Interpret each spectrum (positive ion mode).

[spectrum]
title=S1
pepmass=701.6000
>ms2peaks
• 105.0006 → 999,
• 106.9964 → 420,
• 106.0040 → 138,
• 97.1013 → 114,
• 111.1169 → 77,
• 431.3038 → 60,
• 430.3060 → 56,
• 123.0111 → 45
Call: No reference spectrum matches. No confident formula. Fragments with one fitting formula: 111.1169 C8H15+, 97.1013 C7H13+. It comes off at 3973 s.

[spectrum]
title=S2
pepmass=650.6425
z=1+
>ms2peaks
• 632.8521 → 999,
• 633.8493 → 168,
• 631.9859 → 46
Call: Best ion formula, uncertain: C42H84NO3+. This scan alone may not settle the call. It comes off at 3976 s.

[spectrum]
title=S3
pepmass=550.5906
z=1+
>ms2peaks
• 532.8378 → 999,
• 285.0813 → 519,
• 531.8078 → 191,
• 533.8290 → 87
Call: Best ion formula, uncertain: C37H76NO+. It comes off at 3981 s.

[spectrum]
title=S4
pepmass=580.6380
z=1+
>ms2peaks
• 580.6398 → 999 <precursor>,
• 300.3262 → 135 <C19H42NO+>,
• 328.3578 → 104 <C21H46NO+>,
• 272.2951 → 99 <C17H38NO+>,
• 296.3314 → 42 <C20H42N+>,
• 324.3625 → 34 <C22H46N+>,
• 268.3001 → 28 <C18H38N+>,
• 356.3889 → 28 <C23H50NO+>,
• 562.6317 → 28 <C39H80N+>,
• 282.3157 → 14 <C19H40N+>,
• 310.3471 → 13 <C21H44N+>,
• 352.3936 → 10 <C24H50N+>,
• 254.2843 → 10 <C17H36N+>,
• 95.0857 → 8 <C7H11+>,
• 298.3105 → 7 <C19H40NO+>,
• 97.1015 → 7 <C7H13+>,
• 519.5496 → 6,
• 109.1012 → 6 <C8H13+>
Call: Likely formula C39H81NO ([M+H]+, ion C39H82NO+). It comes off at 4008 s.

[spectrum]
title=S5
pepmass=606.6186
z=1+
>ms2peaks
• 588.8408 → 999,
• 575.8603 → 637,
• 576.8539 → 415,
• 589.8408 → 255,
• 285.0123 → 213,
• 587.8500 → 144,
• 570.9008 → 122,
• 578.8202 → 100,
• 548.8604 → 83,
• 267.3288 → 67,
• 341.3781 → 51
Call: Best ion formula, uncertain: C40H80NO2+. This scan alone may not settle the call. It comes off at 3993 s.

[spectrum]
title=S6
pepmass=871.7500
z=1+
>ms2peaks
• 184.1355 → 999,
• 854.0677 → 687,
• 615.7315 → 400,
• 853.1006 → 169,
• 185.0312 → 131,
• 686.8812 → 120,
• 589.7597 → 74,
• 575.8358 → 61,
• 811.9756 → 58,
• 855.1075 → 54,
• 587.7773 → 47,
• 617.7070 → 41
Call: Best ion formula, uncertain: C51H102N2O6P+. The selected precursor is its M+2 isotope peak. It comes off at 4009 s.

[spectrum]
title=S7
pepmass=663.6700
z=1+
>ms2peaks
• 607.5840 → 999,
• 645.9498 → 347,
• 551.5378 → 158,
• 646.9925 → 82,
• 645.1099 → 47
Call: Best ion formula, uncertain: C43H87N2O2+. Another ion of the same compound would help confirm this. It comes off at 4012 s.

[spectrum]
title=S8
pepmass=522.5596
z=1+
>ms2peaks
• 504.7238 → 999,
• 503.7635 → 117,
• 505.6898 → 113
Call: The ion is C35H72NO+. This scan alone may not settle the call. It comes off at 3922 s.

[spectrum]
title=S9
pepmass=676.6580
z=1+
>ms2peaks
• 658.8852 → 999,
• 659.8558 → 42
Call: The ion is C44H86NO3+. This scan alone may not settle the call. Some main peaks are unassigned, so the spectrum may be mixed. It comes off at 3966 s.

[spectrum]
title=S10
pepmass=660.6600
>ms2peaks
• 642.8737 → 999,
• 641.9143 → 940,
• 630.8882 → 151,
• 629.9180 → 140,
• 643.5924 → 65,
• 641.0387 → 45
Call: Reads as inorganic or metal-containing ion. It comes off at 3954 s.

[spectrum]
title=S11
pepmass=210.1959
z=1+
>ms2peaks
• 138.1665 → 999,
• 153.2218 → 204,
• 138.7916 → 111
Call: The ion is C12H24N3+. This scan alone may not settle the call. Some main peaks are unassigned, so the spectrum may be mixed. It comes off at 3970 s.

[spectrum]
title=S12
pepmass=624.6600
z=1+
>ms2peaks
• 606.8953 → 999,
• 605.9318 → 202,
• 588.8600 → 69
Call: Reads as inorganic or metal-containing ion. It comes off at 3918 s.

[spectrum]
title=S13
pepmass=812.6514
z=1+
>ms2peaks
• 390.4122 → 999 <C27H52N+>,
• 423.5172 → 359,
• 794.9020 → 214
Call: Tentatively the lipid PE 42:1 (C47H92NO8P, [M+H-H2O]+). It comes off at 3921 s.

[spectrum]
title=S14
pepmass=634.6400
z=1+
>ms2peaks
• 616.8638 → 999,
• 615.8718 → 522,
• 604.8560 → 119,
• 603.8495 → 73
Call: Best ion formula, uncertain: C42H82NO2+. The selected precursor is its M+2 isotope peak. It comes off at 3957 s.

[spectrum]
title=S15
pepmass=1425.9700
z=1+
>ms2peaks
• 274.9691 → 999,
• 575.5022 → 336,
• 577.5155 → 227,
• 576.5056 → 208,
• 256.9583 → 122 <C3H8NaO8P2+>,
• 603.5331 → 95,
• 549.4855 → 85,
• 95.0856 → 60 <C7H11+>,
• 265.2528 → 49 <C18H33O+>
Call: Tentatively the lipid CL 68:3 (C77H144O17P2, [M+Na]+). It comes off at 4002 s.

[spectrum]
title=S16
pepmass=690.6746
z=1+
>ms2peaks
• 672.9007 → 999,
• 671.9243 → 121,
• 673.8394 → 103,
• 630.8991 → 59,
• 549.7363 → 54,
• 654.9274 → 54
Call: Best ion formula, uncertain: C45H88NO3+. This scan alone may not settle the call. It comes off at 3999 s.

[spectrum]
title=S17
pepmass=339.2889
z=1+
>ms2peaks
• 339.2896 → 999 <precursor>,
• 95.0856 → 146 <C7H11+>,
• 135.1168 → 122 <C10H15+>,
• 97.1013 → 118 <C7H13+>,
• 121.1012 → 114 <C9H13+>,
• 109.1012 → 96 <C8H13+>,
• 149.1324 → 60 <C11H17+>,
• 265.2526 → 59 <C18H33O+>,
• 111.1169 → 56 <C8H15+>,
• 247.2420 → 50 <C18H31+>,
• 107.0856 → 41 <C8H11+>,
• 163.1481 → 36 <C12H19+>,
• 93.0700 → 34 <C7H9+>,
• 123.1169 → 34 <C9H15+>,
• 111.0805 → 24 <C7H11O+>,
• 125.0960 → 24 <C8H13O+>,
• 139.1117 → 22 <C9H15O+>,
• 97.0649 → 21 <C6H9O+>,
• 153.1274 → 20 <C10H17O+>,
• 151.1481 → 15 <C11H19+>,
• 165.1636 → 15 <C12H21+>,
• 137.1325 → 14 <C10H17+>
Call: Likely formula C21H40O4 ([M+H-H2O]+, ion C21H39O3+). It comes off at 3941 s.

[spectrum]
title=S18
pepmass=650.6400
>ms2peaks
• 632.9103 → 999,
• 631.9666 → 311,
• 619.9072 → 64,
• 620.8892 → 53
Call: The ion is C42H84NO3+. This scan alone may not settle the call. Some main peaks are unassigned, so the spectrum may be mixed. It comes off at 3914 s.

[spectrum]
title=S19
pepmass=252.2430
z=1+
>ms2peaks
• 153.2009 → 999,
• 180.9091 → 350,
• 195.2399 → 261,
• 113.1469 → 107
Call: The ion is C15H30N3+. This scan alone may not settle the call. Some main peaks are unassigned, so the spectrum may be mixed. It comes off at 3942 s.

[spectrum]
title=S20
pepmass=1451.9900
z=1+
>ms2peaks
• 274.9693 → 999 <C3H10NaO9P2+>,
• 575.5028 → 427,
• 603.5344 → 403,
• 256.9587 → 107 <C3H8NaO8P2+>,
• 265.2524 → 78 <C18H33O+>,
• 95.0856 → 57 <C7H11+>,
• 576.5063 → 42,
• 602.5209 → 42,
• 135.1167 → 41 <C10H15+>
Call: Likely formula C79H146O17P2 ([M+Na]+, ion C79H146NaO17P2+). Likely class: Glycerophospholipids. It comes off at 4004 s.

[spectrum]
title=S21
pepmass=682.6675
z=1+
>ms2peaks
• 310.3107 → 999 <C20H40NO+>,
• 328.3212 → 775 <C20H42NO2+>,
• 292.3001 → 739 <C20H38N+>,
• 664.6602 → 457 <C43H86NO3+>,
• 354.3731 → 332 <C23H48NO+>,
• 646.6495 → 259 <C43H84NO2+>,
• 293.2841 → 236 <C20H37O+>,
• 282.2795 → 209 <C18H36NO+>,
• 346.3320 → 202 <C20H44NO3+>,
• 300.2899 → 201 <C18H38NO2+>,
• 264.2689 → 173 <C18H34N+>,
• 95.0857 → 164 <C7H11+>,
• 280.2999 → 117 <C19H38N+>,
• 109.1013 → 107 <C8H13+>,
• 311.2946 → 95 <C20H39O2+>,
• 298.3105 → 83 <C19H40NO+>,
• 97.1013 → 81 <C7H13+>,
• 382.4045 → 75 <C25H52NO+>,
• 296.2950 → 72 <C19H38NO+>,
• 624.6288 → 69 <C40H82NO3+>,
• 123.1170 → 61 <C9H15+>,
• 318.3009 → 55 <C18H40NO3+>
Call: Likely the lipid Cer 43:0;O3 (C43H87NO4, [M+H]+). It comes off at 3948 s.

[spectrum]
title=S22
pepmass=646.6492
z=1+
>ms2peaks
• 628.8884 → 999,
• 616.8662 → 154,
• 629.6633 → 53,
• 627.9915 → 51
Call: Best ion formula, uncertain: C43H84NO2+. This scan alone may not settle the call. Some main peaks are unassigned, so the spectrum may be mixed. It comes off at 3998 s.

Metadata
Species: Homo sapiens
MS platform: LTQ Orbitrap Velos
Preparation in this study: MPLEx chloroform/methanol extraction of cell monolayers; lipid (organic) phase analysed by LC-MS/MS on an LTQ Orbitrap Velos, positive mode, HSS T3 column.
Sample: method: lipidomics LC-MS/MS positive mode, HSS T3 column, LTQ Orbitrap Velos; treatment: icMERS-CoV infection; time: 48 h; material: primary human airway epithelial cells
Study: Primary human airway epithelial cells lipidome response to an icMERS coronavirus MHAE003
